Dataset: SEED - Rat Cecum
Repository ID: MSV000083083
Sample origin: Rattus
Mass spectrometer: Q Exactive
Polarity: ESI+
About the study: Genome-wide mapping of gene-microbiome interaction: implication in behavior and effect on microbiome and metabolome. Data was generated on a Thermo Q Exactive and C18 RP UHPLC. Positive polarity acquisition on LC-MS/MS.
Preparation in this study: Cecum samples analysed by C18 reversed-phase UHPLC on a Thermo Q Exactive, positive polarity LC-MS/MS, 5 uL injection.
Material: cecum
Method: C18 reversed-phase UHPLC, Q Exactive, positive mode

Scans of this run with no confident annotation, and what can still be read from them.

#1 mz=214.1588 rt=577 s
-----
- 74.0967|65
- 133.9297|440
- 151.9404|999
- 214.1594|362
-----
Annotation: Likely inorganic or metal-containing ion. This scan alone may not settle the call. Estimated probability 0.78.

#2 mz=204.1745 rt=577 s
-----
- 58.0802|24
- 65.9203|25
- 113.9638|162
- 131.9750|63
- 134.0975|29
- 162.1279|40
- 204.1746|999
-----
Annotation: Tentative composition C14H22N+. This scan alone may not settle the call.

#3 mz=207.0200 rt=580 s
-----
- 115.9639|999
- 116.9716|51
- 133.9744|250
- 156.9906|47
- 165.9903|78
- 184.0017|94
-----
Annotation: Likely inorganic or metal-containing ion. This scan alone may not settle the call. Estimated probability 0.78.
